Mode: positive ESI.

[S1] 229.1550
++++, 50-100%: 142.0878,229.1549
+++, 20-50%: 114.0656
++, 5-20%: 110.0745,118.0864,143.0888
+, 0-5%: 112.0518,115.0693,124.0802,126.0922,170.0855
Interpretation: Composition C11H21N2O3+; not identified further. A better scan would help confirm this. Some main peaks are unassigned, so the spectrum may be mixed. Retention time: 0.3 min.

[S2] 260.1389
++++, 50-100%: 200.1171 [C12H14N3+ (C2H4O2 lost)],228.1119 [C13H14N3O+ (CH4O lost)]
+++, 20-50%: 117.0731,147.0846,157.0773
++, 5-20%: 103.0570,115.0548 [C9H7+ (C5H11N3O2 lost)],119.0883,122.0732,124.0886,148.0863,158.0771,173.1160,201.1193,229.1169
+, 0-5%: 116.0553,159.0793,169.0961 [C8H13N2O2+ (C6H5N lost)]
Interpretation: Tentative composition C14H18N3O2+. Retention time: 2.9 min.

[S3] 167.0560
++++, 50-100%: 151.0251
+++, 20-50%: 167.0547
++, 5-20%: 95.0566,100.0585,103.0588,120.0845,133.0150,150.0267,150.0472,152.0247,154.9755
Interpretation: Tentative composition C5H11O6+. A better scan would help confirm this. Retention time: 3.1 min.

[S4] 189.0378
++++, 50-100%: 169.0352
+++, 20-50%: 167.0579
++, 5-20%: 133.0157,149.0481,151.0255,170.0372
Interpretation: Tentative composition C5H10NaO6+. This ion alone may not settle the call. Some main peaks are unassigned, so the spectrum may be mixed. Retention time: 3.1 min.

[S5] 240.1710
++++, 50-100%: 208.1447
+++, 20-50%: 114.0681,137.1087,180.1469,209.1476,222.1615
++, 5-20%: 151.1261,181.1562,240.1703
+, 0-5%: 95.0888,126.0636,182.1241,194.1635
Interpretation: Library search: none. Formula candidates: C10H27NO3P+ (47% of fragment height). Precursor loses H2O to 222.1615, CH4O to 208.1447. Retention time: 3.2 min.

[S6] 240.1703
++++, 50-100%: 208.1436 [C11H18N3O+ (CH4O lost)]
+++, 20-50%: 137.1096,180.1522
++, 5-20%: 114.0685,151.1246,152.0773,194.1659 [C11H20N3+ (CH2O2 lost)],209.1476,222.1628,240.1716 [precursor]
+, 0-5%: 95.0633,126.0674,181.1516
Interpretation: Tentative composition C12H22N3O2+. This spectrum alone may not be enough to confirm it. Retention time: 3.3 min.

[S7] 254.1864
++++, 50-100%: 222.1596 [C12H20N3O+ (CH4O lost)]
+++, 20-50%: 151.1220 [C9H15N2+ (C4H9NO2 lost)],254.1854 [precursor]
++, 5-20%: 109.1001 [C8H13+ (C5H11N3O2 lost)],114.0679,152.1280,194.1659 [C11H20N3+ (C2H4O2 lost)],196.1439 [C10H18N3O+ (C3H6O lost)],223.1626
+, 0-5%: 112.1121 [C7H14N+ (C6H10N2O2 lost)],141.1246,152.0807 [C7H10N3O+ (C6H14O lost)]
Interpretation: Likely formula C13H23N3O2 ([M+H]+, ion C13H24N3O2+). Retention time: 3.5 min.

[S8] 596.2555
++++, 50-100%: 337.2514 [C24H33O+],462.2599
+++, 20-50%: 126.0221 [C2H8NO3S+],148.0045,159.1171 [C12H15+],199.1487 [C15H19+],208.0648 [C7H14NO4S+],209.1225,213.1634 [C16H21+],227.1464 [C13H23OS+],227.1783 [C17H23+],319.2400 [C24H31+],335.2313,463.2695 [C23H43O7S+ (C3H3NO3S lost)]
++, 5-20%: 126.0052 [C2H8NOS2+],128.0188 [CH6NO6+],147.1197 [C8H19S+],157.1036 [C9H17S+],173.1271,183.1210 [C11H19S+],195.1209,211.1517 [C13H23S+],215.1793 [C16H23+],225.1649 [C17H21+],227.1230,237.1618 [C18H21+],241.1583 [C17H21O+],243.1784 [C14H27OS+],248.0970,295.2344,320.2505,338.2611,355.2672 [C21H39O2S+],480.2726,482.2450 [C21H40NO9S+ (C5H6OS lost)],500.2267
Interpretation: Composition C26H46NO10S2+; not identified further. Class: Steroids and steroid derivatives. Retention time: 3.5 min.

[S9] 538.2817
++++, 50-100%: 148.0038
+++, 20-50%: 484.2528
++, 5-20%: 126.0317 [C7H5NNa+],335.2300,337.2330 [C18H34NaO4+],359.2194,377.2168,377.2427,395.2576,413.2593,414.2711,464.2468,484.1776,502.2560,503.2519,520.2748
+, 0-5%: 110.0729,147.9735,166.0165 [C4H8NO4S+],197.1394,241.1524,375.2145,464.2188,472.1958,538.2756 [precursor]
Interpretation: Tentatively Taurocholic acid, CC(CCC(=O)NCCS(=O)(=O)O)C1CCC2C3C(O)CC4CC(O)CCC4(C)C3CC(O)C12C or a related isomer (C26H45NO7S, [M+Na]+). Class: Steroids and steroid derivatives. Retention time: 3.8 min.
Structure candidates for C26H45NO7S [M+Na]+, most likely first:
  taurohyocholic acid, CC(CCC(=O)NCCS(=O)(=O)O)C1CCC2C3C(O)C(O)C4CC(O)CCC4(C)C3CCC12C: 0.08
  CC(CCC(=O)NCCS(=O)(=O)O)C1CCC2C3CC(O)C4CC(O)CCC4(C)C3CC(O)C12C: 0.08
  Taurocholic acid, CC(CCC(=O)NCCS(=O)(=O)O)C1CCC2C3C(O)CC4CC(O)CCC4(C)C3CC(O)C12C: 0.06
  something else: 0.78

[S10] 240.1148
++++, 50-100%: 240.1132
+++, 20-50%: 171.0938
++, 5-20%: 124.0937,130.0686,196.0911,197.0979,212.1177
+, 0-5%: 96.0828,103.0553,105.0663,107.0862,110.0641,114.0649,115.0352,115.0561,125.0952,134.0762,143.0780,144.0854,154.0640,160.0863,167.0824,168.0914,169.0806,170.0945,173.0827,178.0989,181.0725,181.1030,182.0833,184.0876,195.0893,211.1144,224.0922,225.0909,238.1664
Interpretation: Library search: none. Formula: undetermined. By mass alone: 114.0649 C4H8N3O+, 107.0862 C8H11+, 103.0553 C8H7+. Retention time: 3.8 min.

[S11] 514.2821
++++, 50-100%: 126.0239,335.2355 [C24H31O+ (C2H13NO6S lost)],478.2628 [C26H40NO5S+ (2 H2O lost)]
+++, 20-50%: 197.1321 [C15H17+],199.1498 [C12H23S+],208.0641 [C7H14NO4S+],227.1413 [C16H19O+],253.1951 [C19H25+],307.2372,317.2246 [C24H29+ (C2H15NO7S lost)],336.2388,353.2466 [C24H33O2+ (C2H11NO5S lost)],460.2516 [C26H38NO4S+ (3 H2O lost)]
++, 5-20%: 145.0994,147.1194 [C8H19S+],157.1016 [C12H13+],159.1196 [C9H19S+],171.1189 [C10H19S+],183.1173 [C14H15+],185.1341 [C11H21S+],209.1349 [C13H21S+],211.1494,213.1654 [C13H25S+],215.1407,223.1471 [C17H19+],224.0600 [C7H14NO5S+],225.1281 [C16H17O+],225.1646 [C17H21+],235.1469 [C18H19+],241.1619 [C14H25OS+],241.1927 [C18H25+],253.1614 [C15H25OS+],354.2499,461.2492,479.2650,496.2747 [C26H42NO6S+ (H2O lost)]
Interpretation: [M+H]+ of C26H43NO7S; best candidate, uncertain: 7-oxo-taurodeoxycholate, CC(CCC(=O)NCCS(=O)(=O)O)C1CCC2C3C(=O)CC4CC(O)CCC4(C)C3CC(O)C12C. Class: Steroids and steroid derivatives. Retention time: 4.0 min.
Structure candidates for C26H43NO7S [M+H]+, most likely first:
  7-oxo-taurodeoxycholate, CC(CCC(=O)NCCS(=O)(=O)O)C1CCC2C3C(=O)CC4CC(O)CCC4(C)C3CC(O)C12C: 0.52
  something else: 0.48

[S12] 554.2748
++++, 50-100%: 148.0060 [C4H6NO3S+],500.2429
+++, 20-50%: 518.2504,536.2637 [C26H43NNaO7S+ (H2O lost)]
++, 5-20%: 335.2384,347.2311,365.2294,401.2676,478.2766,482.2328,483.2368,501.2444,502.2400 [C22H41NNaO8S+ (C4H4 lost)],518.1681,519.2579,520.2563,537.2710,552.2380,554.2779 [precursor]
+, 0-5%: 147.1203 [C8H19S+],253.1938,383.2407,411.2413 [C19H39O7S+ (C7H6NNaO lost)]
Interpretation: Tentatively CC(CC(O)C(=O)NCCS(=O)(=O)O)C1CCC2C3C(O)CC4CC(O)CCC4(C)C3CC(O)C12C or a related isomer (C26H45NO8S, [M+Na]+). Class: Steroids and steroid derivatives. Retention time: 4.0 min.
Structure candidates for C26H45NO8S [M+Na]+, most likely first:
  CC(CC(O)C(=O)NCCS(=O)(=O)O)C1CCC2C3C(O)CC4CC(O)CCC4(C)C3CC(O)C12C: 0.39
  CC(CC(O)C(=O)NCCS(=O)(=O)O)C1CC(O)C2C3C(O)CC4CC(O)CCC4(C)C3CCC12C: 0.05
  something else: 0.56

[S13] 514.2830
++++, 50-100%: 126.0242,227.1413 [C16H19O+],335.2343 [C24H31O+ (C2H13NO6S lost)],353.2463 [C24H33O2+ (C2H11NO5S lost)],462.2628,478.2584 [C26H40NO5S+ (2 H2O lost)]
+++, 20-50%: 157.1018 [C12H13+],159.1185,197.1311 [C15H17+],199.1478 [C15H19+],208.0635 [C7H14NO4S+],213.1593,253.1682,307.2354,336.2295,337.2533,460.2468,479.2544
++, 5-20%: 105.0721 [C5H13S+],131.0883 [C7H15S+],145.1026,161.1346 [C9H21S+],171.1139,185.1303,187.1511 [C11H23S+],201.1605,211.1470 [C16H19+],215.1409,225.1648 [C17H21+],229.1602,235.1479 [C18H19+],243.1342,279.1722 [C20H23O+],308.2442 [C15H34NO5+],317.2130,354.2556
Interpretation: Tentative composition C26H44NO7S+. Class: Steroids and steroid derivatives. Retention time: 4.0 min.

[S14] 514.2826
++++, 50-100%: 126.0239,208.0640 [C7H14NO4S+],213.1662 [C13H25S+],335.2321,353.2442 [C24H33O2+ (C2H11NO5S lost)],462.2637
+++, 20-50%: 145.1029,147.1170 [C11H15+],159.1171 [C12H15+],161.1348 [C9H21S+],185.1350 [C11H21S+],199.1508 [C12H23S+],209.1349 [C13H21S+],211.1473 [C16H19+],223.1472 [C17H19+],225.1642 [C17H21+],227.1437 [C16H19O+],229.1576 [C16H21O+],239.1744,243.1761 [C14H27OS+],319.2405 [C24H31+ (C2H13NO7S lost)],337.2486,478.2569
++, 5-20%: 105.0717,119.0888 [C6H15S+],133.1009 [C10H13+],171.1171 [C13H15+],175.1150 [C9H19OS+],187.1487 [C14H19+],211.1817,227.1748,241.1608 [C14H25OS+],311.2337,336.2328,354.2532,460.2473
Interpretation: Composition C26H44NO7S+; not identified further. Class: Steroids and steroid derivatives. A better scan would help confirm this. Retention time: 4.0 min.

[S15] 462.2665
++++, 50-100%: 126.0244,199.1489 [C15H19+],208.0635 [C7H14NO4S+],209.1352 [C13H21S+],213.1640 [C16H21+],227.1437 [C16H19O+],337.2515 [C24H33O+ (C2H7NO3S lost)],462.2648 [precursor]
+++, 20-50%: 147.1177 [C11H15+],159.1172 [C12H15+],171.1212 [C10H19S+],183.1173 [C14H15+],185.1333 [C14H17+],201.1638 [C15H21+],211.1486 [C16H19+],225.1642 [C17H21+],227.1771,241.1993 [C15H29S+],319.2369
++, 5-20%: 107.0865 [C8H11+],109.1021 [C8H13+],119.0898 [C6H15S+],133.0997 [C10H13+],143.0848 [C11H11+],145.1013 [C11H13+],157.1000 [C12H13+],175.1127 [C12H15O+],187.1478 [C14H19+],210.1406,215.1801 [C16H23+],223.1462 [C17H19+],228.1504,229.1586 [C16H21O+],237.1653,295.2346,338.2500
Interpretation: Tentative composition C26H40NO4S+. Retention time: 4.2 min.

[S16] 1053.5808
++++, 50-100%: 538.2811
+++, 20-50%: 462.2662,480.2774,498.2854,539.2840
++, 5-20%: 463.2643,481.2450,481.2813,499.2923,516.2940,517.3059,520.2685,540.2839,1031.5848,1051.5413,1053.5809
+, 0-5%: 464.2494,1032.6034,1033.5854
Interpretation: Composition C52H90N2NaO14S2+; not identified further. Class: Steroids and steroid derivatives. Retention time: 4.3 min.

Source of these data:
Source given for the study: animalia
MS platform: maXis
Preparation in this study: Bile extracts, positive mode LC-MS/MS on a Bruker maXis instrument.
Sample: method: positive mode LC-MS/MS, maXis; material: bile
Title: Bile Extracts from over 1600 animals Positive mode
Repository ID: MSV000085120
